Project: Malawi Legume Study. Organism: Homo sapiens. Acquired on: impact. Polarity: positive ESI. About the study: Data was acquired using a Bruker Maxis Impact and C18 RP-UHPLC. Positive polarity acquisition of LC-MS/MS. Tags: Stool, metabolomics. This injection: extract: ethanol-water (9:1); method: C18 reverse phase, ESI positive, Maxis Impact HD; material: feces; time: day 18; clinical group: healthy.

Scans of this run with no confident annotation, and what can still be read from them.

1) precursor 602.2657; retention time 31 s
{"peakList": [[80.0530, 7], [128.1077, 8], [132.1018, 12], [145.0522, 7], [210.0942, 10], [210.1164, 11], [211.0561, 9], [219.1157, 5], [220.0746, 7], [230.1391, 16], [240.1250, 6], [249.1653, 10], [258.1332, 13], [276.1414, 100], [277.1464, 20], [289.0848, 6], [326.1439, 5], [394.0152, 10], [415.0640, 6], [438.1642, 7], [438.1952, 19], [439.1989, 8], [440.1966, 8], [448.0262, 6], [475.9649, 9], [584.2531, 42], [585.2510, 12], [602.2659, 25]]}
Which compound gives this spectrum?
Ion formula probably C24H44NO16+.

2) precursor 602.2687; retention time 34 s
{"peakList": [[129.0548, 9, "C6H9O3+"], [136.0389, 7, "C7H6NO2+"], [138.0537, 15], [161.0724, 6], [162.0795, 6], [210.1121, 17, "C11H16NO3+"], [212.1281, 18, "C11H18NO3+"], [227.0463, 7], [230.1331, 14], [231.1308, 7], [236.0009, 6], [258.1341, 47, "C12H20NO5+"], [259.1419, 6], [276.1450, 100, "C12H22NO6+"], [277.1507, 14], [294.1537, 6, "C12H24NO7+"], [357.9874, 7], [408.4987, 7], [422.2182, 6, "C22H32NO7+"], [438.1923, 47], [439.2066, 12], [444.1877, 6], [566.2325, 7], [584.1262, 6], [584.2532, 58, "C24H42NO15+ loss of H2O"], [585.2110, 10], [585.2656, 16], [586.2592, 15]]}
Identity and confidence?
Ion formula probably C24H44NO16+. This scan alone may not settle the call.

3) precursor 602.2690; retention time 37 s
{"peakList": [[75.0435, 7, "C3H7O2+"], [86.0969, 9, "C5H12N+"], [132.0979, 5], [135.0821, 5], [143.9945, 5], [144.1009, 10, "C7H14NO2+"], [163.0839, 8], [210.1145, 5], [248.1493, 14, "C11H22NO5+"], [258.1349, 11, "C12H20NO5+"], [258.2052, 5, "C14H28NO3+"], [259.1335, 5, "C16H19O3+"], [273.2026, 5], [276.1436, 100, "C12H22NO6+"], [277.1474, 7], [371.9169, 5], [401.0037, 6], [406.1425, 6], [409.0412, 5], [438.1980, 33, "C18H32NO11+"], [439.2028, 12], [457.9491, 5], [460.9646, 5], [473.0317, 5], [584.1338, 5], [584.2564, 71, "C24H42NO15+ loss of H2O"], [585.2654, 21], [602.2695, 29, "C24H44NO16+ (precursor)"]]}
What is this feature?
Likely formula C24H43NO16 ([M+H]+, ion C24H44NO16+). This scan alone may not settle the call.

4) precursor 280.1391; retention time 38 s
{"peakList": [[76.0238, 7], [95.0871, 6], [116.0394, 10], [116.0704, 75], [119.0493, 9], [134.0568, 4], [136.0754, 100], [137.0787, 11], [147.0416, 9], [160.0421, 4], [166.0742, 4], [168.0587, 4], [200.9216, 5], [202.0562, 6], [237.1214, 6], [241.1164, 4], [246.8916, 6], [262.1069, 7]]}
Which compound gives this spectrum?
Fragments with one fitting formula: 116.0704 C5H10NO2+. Candidate ion formulas, none certain: C11H22NO7+ 0.46.

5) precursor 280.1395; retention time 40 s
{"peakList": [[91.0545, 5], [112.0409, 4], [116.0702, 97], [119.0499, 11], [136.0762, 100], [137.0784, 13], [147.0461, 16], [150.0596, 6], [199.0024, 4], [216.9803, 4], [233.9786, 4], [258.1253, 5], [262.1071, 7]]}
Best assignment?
Fragments with one fitting formula: 116.0702 C5H10NO2+. Candidate ion formulas, none certain: C12H26NO2S2+ 0.16.

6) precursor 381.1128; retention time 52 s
{"peakList": [[83.0864, 6, "C6H11+"], [119.9727, 8], [122.0938, 83, "C6H13NNa+"], [137.9833, 6], [140.1051, 9, "C6H15NNaO+"], [202.0490, 100], [203.0503, 7], [220.0626, 34], [222.0520, 4], [227.9886, 4], [245.9957, 8], [328.0723, 5], [351.0090, 7], [374.0810, 4]]}
Annotation?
Ion formula C12H26N2NaO6S2+; adduct and structure open. Likely class: Organic sulfuric acids and derivatives.

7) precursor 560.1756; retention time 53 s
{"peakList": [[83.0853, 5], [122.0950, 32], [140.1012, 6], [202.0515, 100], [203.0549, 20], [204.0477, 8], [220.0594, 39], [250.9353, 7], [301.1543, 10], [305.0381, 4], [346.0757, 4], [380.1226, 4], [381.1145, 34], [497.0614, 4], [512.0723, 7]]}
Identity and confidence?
Fragments with one fitting formula: 83.0853 C6H11+. Candidate ion formulas, none certain: C25H31NNaO12+ 0.11.

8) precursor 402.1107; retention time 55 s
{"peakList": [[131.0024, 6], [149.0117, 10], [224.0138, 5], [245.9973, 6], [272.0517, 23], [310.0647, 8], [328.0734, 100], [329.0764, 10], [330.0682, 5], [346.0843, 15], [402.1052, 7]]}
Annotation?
Candidate ion formulas, none certain: C19H20N3O5S+ 0.14.

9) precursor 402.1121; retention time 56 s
{"peakList": [[131.0014, 5], [149.0135, 7], [178.0297, 4], [254.0368, 6], [272.0469, 12], [290.0469, 6], [310.0636, 8, "C16H12N3O2S+ loss of C3H8O3"], [312.2625, 4], [328.0732, 100, "C16H14N3O3S+ loss of C3H6O2"], [329.0799, 11], [330.0694, 7, "C19H12N3OS+ loss of H8O4"], [346.0871, 16, "C16H16N3O4S+ loss of C3H4O"], [402.1094, 16, "C19H20N3O5S+ (precursor)"]]}
What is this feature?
Ion formula probably C19H20N3O5S+.
Possible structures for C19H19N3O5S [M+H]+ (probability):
CCOC(=O)CNS(=O)(=O)c1cc(-c2n[nH]c(=O)c3ccccc23)ccc1C 40%
other 60%

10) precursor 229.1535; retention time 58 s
{"peakList": [[86.0053, 6], [86.0973, 97, "C5H12N+"], [87.1011, 5], [101.0971, 5, "C6H13O+"], [112.0292, 6], [116.0704, 100, "C5H10NO2+"], [130.0638, 5], [145.9263, 4], [147.0845, 5], [152.0277, 4], [181.9451, 4], [194.0293, 9], [196.1264, 6], [204.0478, 6], [207.9768, 4], [229.1542, 91, "C11H21N2O3+ (precursor)"]]}
Identity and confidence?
Likely formula C11H20N2O3 ([M+H]+, ion C11H21N2O3+). Likely class: Carboxylic acids and derivatives. This scan alone may not settle the call.

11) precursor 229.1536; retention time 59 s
{"peakList": [[86.0969, 47, "C5H12N+"], [93.0218, 5], [116.0696, 100, "C5H10NO2+"], [156.0349, 4], [166.0861, 4, "C9H12NO2+ loss of C2H9NO"], [185.1628, 5], [195.7867, 6], [212.0280, 5], [219.0155, 7], [229.1559, 86, "C11H21N2O3+ (precursor)"]]}
Best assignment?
Likely formula C11H20N2O3 ([M+H]+, ion C11H21N2O3+). Likely class: Carboxylic acids and derivatives. This scan alone may not settle the call.
Possible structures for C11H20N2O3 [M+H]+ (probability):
H-Ile-Pro-OH, CCC(C)C(N)C(=O)N1CCCC1C(=O)O 26%
Leucylproline, CC(C)CC(N)C(=O)N1CCCC1C(=O)O 15%
other 59%

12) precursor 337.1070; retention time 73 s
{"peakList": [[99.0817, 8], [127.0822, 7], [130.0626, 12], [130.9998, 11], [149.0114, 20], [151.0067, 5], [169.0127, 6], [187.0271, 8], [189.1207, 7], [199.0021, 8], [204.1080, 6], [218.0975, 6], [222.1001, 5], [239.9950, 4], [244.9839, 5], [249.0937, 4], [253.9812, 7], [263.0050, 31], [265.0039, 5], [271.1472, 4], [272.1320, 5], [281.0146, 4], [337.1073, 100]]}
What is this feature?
Ion formula probably C18H18NaO5+. Another ion of the same compound would help confirm this.

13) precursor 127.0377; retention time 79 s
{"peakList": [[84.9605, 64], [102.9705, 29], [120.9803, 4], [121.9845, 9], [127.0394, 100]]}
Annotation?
Reads as inorganic or metal-containing ion.

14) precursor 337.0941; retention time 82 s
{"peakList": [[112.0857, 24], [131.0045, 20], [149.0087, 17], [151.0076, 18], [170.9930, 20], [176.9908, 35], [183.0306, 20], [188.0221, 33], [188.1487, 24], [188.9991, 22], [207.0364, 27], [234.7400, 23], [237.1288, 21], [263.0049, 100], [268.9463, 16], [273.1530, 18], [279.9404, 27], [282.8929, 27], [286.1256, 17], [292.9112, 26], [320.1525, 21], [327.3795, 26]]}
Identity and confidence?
Ion formula probably C16H18ClN2O4+. This scan alone may not settle the call.

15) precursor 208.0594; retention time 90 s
{"peakList": [[81.0708, 7], [123.0233, 8], [125.9890, 11], [127.0417, 8], [143.0013, 6], [147.0171, 8], [148.0363, 5], [160.8398, 9], [162.0548, 100, "C9H8NO2+ loss of CH2O2"], [163.0555, 6], [178.1100, 12], [182.0340, 6], [183.0310, 7], [189.8603, 8], [190.0507, 26, "C10H8NO3+ loss of H2O"], [192.1065, 8], [194.9887, 6], [202.9964, 7], [208.0619, 24, "C10H10NO4+ (precursor)"]]}
What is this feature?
Likely formula C10H9NO4 ([M+H]+, ion C10H10NO4+). This scan alone may not settle the call.

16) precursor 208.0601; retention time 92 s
{"peakList": [[98.9756, 4], [148.0410, 4], [162.0554, 100, "C9H8NO2+ loss of CH2O2"], [163.0578, 7], [174.9927, 4], [190.0465, 28], [208.0603, 21, "C10H10NO4+ (precursor)"]]}
Best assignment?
Likely formula C10H9NO4 ([M+H]+, ion C10H10NO4+). This scan alone may not settle the call.
Possible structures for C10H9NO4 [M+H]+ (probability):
2-(6-hydroxy-2-oxo-1,3-dihydroindol-3-yl)acetic acid, O=C(O)CC1C(=O)Nc2cc(O)ccc21 15%
2-(5-hydroxy-2-oxo-1,3-dihydroindol-3-yl)acetic acid, O=C(O)CC1C(=O)Nc2ccc(O)cc21 (in silico) 6%
other 79%

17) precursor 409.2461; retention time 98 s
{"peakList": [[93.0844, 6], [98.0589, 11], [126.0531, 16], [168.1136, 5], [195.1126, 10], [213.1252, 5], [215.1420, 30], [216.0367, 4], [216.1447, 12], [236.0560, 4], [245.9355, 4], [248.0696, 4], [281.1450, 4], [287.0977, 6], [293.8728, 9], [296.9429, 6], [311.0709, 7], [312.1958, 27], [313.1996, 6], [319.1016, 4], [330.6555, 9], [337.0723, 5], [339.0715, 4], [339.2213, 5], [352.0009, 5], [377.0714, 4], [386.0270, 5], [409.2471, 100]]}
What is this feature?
Ion formula C20H33N4O5+; adduct and structure open. This scan alone may not settle the call.

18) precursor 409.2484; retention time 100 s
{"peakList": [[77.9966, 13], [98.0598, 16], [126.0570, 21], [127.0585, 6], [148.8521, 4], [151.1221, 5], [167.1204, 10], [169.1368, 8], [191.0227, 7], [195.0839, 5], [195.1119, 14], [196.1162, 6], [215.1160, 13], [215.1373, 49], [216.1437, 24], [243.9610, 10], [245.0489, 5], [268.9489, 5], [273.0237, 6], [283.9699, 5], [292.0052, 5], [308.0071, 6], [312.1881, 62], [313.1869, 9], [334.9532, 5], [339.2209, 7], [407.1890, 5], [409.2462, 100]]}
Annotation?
Ion formula probably C25H33N2O3+.

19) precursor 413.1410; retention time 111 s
{"peakList": [[119.0365, 7], [127.0446, 7], [130.0553, 11], [136.0626, 69, "C5H6N5+"], [137.0630, 8], [151.1595, 9], [162.0407, 42], [171.9063, 7], [178.0838, 7], [179.0240, 8], [213.9945, 7], [229.1498, 7], [235.0939, 7], [271.9591, 10], [272.1288, 7], [272.1742, 9], [279.6924, 8], [281.0995, 100, "C10H13N6O4+"], [282.1071, 20], [283.0995, 8, "C6H15N6O7+"], [321.1026, 8, "C10H17N4O8+ loss of C5H4N2"], [337.0674, 13], [339.2249, 7], [356.9457, 9], [357.2339, 9], [360.0603, 7], [390.0177, 13], [401.6926, 7]]}
Annotation?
Tentatively N6-Threonylcarbamoyladenosine, CC(O)C(NC(=O)Nc1ncnc2c1ncn2C1OC(CO)C(O)C1O)C(=O)O (C15H20N6O8, [M+H]+). Likely class: Purine nucleosides.
Possible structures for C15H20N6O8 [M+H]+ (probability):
N6-Threonylcarbamoyladenosine, CC(O)C(NC(=O)Nc1ncnc2c1ncn2C1OC(CO)C(O)C1O)C(=O)O 53%
CC(O)C(NC(=O)Nc1ncnc2c1ncn2C1(O)COC(CO)C1O)C(=O)O 4%
CC(O)C(NC(=O)Nc1ncnc2c1ncn2C1(CO)OCC(O)C1O)C(=O)O 3%
other 40%
